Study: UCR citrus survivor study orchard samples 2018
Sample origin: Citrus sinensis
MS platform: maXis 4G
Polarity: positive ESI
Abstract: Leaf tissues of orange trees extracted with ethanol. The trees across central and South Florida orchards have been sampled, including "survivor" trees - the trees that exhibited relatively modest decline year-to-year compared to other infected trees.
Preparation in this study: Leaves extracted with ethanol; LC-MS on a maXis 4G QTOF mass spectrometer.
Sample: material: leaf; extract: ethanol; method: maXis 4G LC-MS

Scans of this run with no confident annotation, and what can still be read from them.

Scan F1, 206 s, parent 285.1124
285.1149=15.39 = C17H17O4+ (precursor)
268.1045=17.50
267.1006=59.38 = C17H15O3+ loss of H2O
244.1118=7.92
243.1022=66.99 = C15H15O3+ loss of C2H2O
241.0845=20.48 = C15H13O3+ loss of C2H4O
241.0517=4.24
227.0709=9.79
213.0527=4.04
201.0549=17.50 = C12H9O3+ loss of C5H8O
199.0377=6.26 = C12H7O3+ loss of C5H10O
189.0557=13.37
187.0771=5.40
187.0383=4.14 = C11H7O3+ loss of C6H10O
184.0480=6.76
176.0425=5.04
175.0391=100.00 = C10H7O3+
173.0592=4.19 = C11H9O2+
163.0396=15.54 = C9H7O3+
147.0437=16.15 = C9H7O2+
131.0510=4.34
123.0824=13.77
111.0815=4.24
Interpretation: Ion C17H17O4+, likely [M+H]+ of C17H16O4; structure open. Confidence 0.84.

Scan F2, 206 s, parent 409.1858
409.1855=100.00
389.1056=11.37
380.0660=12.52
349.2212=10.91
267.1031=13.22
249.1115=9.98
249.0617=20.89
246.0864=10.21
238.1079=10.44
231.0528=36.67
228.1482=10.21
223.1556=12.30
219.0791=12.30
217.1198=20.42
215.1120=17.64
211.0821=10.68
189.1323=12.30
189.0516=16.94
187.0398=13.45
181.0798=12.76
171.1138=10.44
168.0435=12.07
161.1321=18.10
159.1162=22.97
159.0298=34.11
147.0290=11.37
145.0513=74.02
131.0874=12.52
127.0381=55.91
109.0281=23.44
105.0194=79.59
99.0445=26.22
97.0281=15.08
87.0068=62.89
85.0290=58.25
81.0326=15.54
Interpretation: Tentative composition C21H29O8+. May be an in-source fragment.

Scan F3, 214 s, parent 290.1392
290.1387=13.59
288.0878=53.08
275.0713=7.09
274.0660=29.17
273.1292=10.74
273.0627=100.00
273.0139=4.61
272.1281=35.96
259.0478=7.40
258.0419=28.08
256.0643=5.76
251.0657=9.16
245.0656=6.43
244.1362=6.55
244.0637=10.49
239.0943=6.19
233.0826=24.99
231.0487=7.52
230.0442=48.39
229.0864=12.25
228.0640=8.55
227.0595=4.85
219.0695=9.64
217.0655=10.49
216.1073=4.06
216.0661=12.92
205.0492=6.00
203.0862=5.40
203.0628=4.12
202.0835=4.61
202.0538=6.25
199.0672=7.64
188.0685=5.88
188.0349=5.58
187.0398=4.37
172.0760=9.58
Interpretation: Ion C16H20NO4+, likely [M+H]+ of C16H19NO4; structure open. Some main peaks are unassigned, so the spectrum may be mixed.

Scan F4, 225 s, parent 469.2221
467.2146=7.46
467.1481=8.06
453.1375=8.54
425.1925=17.57
383.1917=10.11
343.1188=6.98
339.1861=7.82
338.1898=8.54
319.1645=8.06
309.1839=7.94 = C21H25O2+
285.1599=9.63
269.1134=6.98
246.0877=7.94
245.0812=87.50 = C14H13O4+
241.0879=12.15
231.0508=10.59
229.0855=100.00 = C14H13O3+
219.0625=6.86
213.1480=16.97 = C12H21O3+
207.0712=8.06
205.0861=8.18 = C12H13O3+
205.0522=10.71
203.1806=13.12
202.1658=8.06
201.1652=6.86
191.0339=8.18 = C10H7O4+
175.1127=15.04
175.0388=12.51 = C10H7O3+
171.0795=7.22 = C12H11O+
165.0558=8.42
161.0596=34.55 = C10H9O2+
159.0258=7.10
149.0605=9.87
119.0863=8.91
97.0292=7.58 = C5H5O2+
93.0713=10.47
Interpretation: Ion formula C27H33O7+; adduct and structure open. This scan alone may not settle the call. Confidence 0.91.

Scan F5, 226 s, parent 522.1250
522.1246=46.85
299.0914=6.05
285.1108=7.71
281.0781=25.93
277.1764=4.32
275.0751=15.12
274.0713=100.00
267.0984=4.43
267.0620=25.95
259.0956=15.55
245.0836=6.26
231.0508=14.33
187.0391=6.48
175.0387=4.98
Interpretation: Candidate ion formulas, none certain: C15H30N3O13P2+ 0.23. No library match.

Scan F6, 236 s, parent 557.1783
315.0846=24.17
301.1061=8.61 = C17H17O5+
299.0784=4.66
298.0774=17.91
297.0744=100.00 = C17H13O5+
284.0975=8.12
283.0945=52.54 = C15H16NaO4+
281.0789=8.36 = C15H14NaO4+
243.1031=7.53
Interpretation: Tentative composition C30H30NaO9+. Confidence 0.58.

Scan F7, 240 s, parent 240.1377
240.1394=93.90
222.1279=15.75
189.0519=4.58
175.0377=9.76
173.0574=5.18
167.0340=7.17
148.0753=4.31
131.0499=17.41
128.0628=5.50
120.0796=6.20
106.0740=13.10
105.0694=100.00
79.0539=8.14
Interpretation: Mass differences fit H2O to 222.1279. Candidate ion formulas, none certain: C16H18NO+ 0.87. Top candidate: [M+H]+ of C16H17NO. Under C16H18NO+: assigned ions: 222.1279 C16H16N+, 148.0753 C9H10NO+, 131.0499 C9H7O+, 120.0796 C8H10N+, 105.0694 C8H9+, 79.0539 C6H7+. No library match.

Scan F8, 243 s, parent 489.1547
489.1538=11.10
473.1544=6.48
472.1479=17.05
471.1419=56.49 = C28H23O7+ loss of H2O
454.1363=7.67
453.1393=9.45
429.1393=7.20
362.0750=11.43
361.0700=33.72 = C21H13O6+
297.1131=7.53
285.1122=6.35 = C17H17O4+
283.0980=6.54
269.1154=8.26
267.1003=9.45 = C17H15O3+
261.1112=24.78 = C15H17O4+
260.1010=10.64
259.0959=100.00 = C15H15O4+
255.1019=11.70 = C16H15O3+
253.0885=10.77
245.0800=15.93 = C14H13O4+
241.0854=18.12 = C15H13O3+
230.0883=6.28
229.0867=39.33
229.0553=6.74
227.0708=6.35 = C14H11O3+
215.0687=9.52
213.0544=14.54 = C13H9O3+
211.0788=6.15
203.0720=9.06
199.0369=15.06
187.0399=10.97
175.0385=52.69 = C10H7O3+
165.0180=8.13 = C8H5O4+
163.0397=14.87 = C9H7O3+
159.1190=6.15
159.0813=6.35
Interpretation: Tentative composition C28H25O8+. Confidence 0.84.
Ranked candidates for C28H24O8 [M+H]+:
Khelmarin D, CC1(C)C=Cc2c(cc(OC3c4c(ccc5ccc(=O)oc45)OC(C)(C)C3O)c3ccc(=O)oc23)O1: 0.14
CC1(C)C=Cc2c(cc3oc(=O)ccc3c2OC2c3c(ccc4ccc(=O)oc34)OC(C)(C)C2O)O1: 0.04
other: 0.82

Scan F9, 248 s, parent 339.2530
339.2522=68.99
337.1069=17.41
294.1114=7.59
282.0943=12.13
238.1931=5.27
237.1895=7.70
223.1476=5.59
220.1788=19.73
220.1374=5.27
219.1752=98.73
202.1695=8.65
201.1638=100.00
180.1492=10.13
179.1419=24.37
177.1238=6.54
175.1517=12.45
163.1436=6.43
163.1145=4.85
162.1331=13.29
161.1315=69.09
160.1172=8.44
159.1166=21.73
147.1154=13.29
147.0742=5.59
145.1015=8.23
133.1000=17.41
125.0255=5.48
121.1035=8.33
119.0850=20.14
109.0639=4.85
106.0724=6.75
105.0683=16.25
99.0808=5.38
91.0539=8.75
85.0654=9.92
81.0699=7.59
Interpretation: Tentative composition C20H35O4+. This scan alone may not settle the call.

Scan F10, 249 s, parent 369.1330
369.1305=17.60 = C21H21O6+ (precursor)
352.1282=9.13
351.1208=34.40 = C21H19O5+ loss of H2O
299.0912=12.27 = C17H15O5+ loss of C4H6O
250.0783=11.51
249.0770=100.00
231.0659=36.82
221.0811=30.18 = C12H13O4+
207.0693=6.90
203.0676=4.60
197.0441=6.60 = C9H9O5+
189.0531=5.26
180.0372=9.94
179.0341=85.74 = C9H7O4+
167.0325=4.64
164.0798=4.41
163.0752=30.18 = C10H11O2+
149.0240=11.66 = C8H5O3+
147.0430=8.59 = C9H7O2+
135.0801=4.79 = C9H11O+
Interpretation: Ion C21H21O6+, likely [M+H]+ of C21H20O6; structure open. Confidence 0.82.

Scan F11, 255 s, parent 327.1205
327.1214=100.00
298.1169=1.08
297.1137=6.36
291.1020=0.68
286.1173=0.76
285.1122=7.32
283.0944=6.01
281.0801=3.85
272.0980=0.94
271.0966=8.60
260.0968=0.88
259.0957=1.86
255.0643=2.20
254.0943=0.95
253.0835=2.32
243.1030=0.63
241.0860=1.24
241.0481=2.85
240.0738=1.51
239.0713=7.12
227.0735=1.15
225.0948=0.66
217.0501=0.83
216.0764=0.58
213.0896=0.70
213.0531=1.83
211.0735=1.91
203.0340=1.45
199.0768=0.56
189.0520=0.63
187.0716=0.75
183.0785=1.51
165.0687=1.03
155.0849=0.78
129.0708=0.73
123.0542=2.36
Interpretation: Reads as metal adduct ion. Confidence 0.62.

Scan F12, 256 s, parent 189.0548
189.0553=100.00 = C11H9O3+ (precursor)
176.0406=8.38
175.0610=3.40
171.1195=3.51
165.0594=6.00
161.0628=5.66
159.0426=3.51
148.1194=4.08
147.0737=3.85
146.0590=4.30
132.0528=4.64
131.0486=79.93 = C9H7O+ loss of C2H2O2
130.8844=3.63
129.0682=4.76
119.0759=4.08
115.0524=4.08
103.0545=6.12 = C8H7+ loss of C3H2O3
102.0108=4.19
82.0744=3.96
Interpretation: Tentative composition C11H9O3+. This scan alone may not settle the call. Confidence 0.79.

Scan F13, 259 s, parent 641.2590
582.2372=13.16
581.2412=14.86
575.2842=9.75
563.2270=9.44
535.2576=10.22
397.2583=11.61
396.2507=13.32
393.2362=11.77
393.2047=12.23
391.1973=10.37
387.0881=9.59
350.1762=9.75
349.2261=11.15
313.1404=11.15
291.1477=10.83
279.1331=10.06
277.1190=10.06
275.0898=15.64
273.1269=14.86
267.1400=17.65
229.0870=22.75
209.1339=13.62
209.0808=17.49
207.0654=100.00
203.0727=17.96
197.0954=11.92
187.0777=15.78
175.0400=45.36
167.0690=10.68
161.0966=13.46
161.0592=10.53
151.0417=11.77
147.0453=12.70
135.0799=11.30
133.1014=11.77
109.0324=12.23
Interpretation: By mass alone: 133.1014 C10H13+. No formula scored well. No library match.

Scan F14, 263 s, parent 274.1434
274.1454=5.60 = C16H20NO3+ (precursor)
257.1374=18.57
256.1326=100.00 = C16H18NO2+ loss of H2O
241.1080=4.57
227.0887=4.18
226.0857=26.88 = C14H12NO2+ loss of C2H8O
224.1075=14.43 = C15H14NO+ loss of CH6O2
202.0855=4.51 = C12H12NO2+ loss of C4H8O
Interpretation: Ion C16H20NO3+, likely [M+H]+ of C16H19NO3; structure open. Likely class: Quinolines and derivatives. This scan alone may not settle the call. Confidence 0.89.
Ranked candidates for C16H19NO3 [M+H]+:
COc1c(C=CC(C)(C)O)c(=O)n(C)c2ccccc12: 0.30
other: 0.70

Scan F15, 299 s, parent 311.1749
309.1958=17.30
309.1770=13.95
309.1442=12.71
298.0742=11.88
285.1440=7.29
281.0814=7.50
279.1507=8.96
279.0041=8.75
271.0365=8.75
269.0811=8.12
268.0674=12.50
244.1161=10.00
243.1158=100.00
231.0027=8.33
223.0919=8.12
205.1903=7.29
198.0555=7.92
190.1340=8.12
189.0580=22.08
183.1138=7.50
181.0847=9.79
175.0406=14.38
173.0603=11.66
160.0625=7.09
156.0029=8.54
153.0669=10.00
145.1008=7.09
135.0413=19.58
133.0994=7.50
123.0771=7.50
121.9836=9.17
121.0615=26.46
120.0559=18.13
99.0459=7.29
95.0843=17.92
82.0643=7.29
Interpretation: Tentative composition C19H23N2O2+.

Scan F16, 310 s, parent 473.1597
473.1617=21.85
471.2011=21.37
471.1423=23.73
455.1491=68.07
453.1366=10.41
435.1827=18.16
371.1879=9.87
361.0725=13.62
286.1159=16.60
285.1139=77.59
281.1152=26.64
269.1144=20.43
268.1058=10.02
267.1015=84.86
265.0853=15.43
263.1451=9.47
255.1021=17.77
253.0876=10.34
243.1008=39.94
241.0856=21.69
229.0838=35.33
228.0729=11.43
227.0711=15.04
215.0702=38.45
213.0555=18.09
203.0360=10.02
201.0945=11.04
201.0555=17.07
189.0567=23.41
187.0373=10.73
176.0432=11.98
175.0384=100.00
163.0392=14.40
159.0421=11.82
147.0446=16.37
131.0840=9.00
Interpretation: Ion formula C28H25O7+; adduct and structure open.
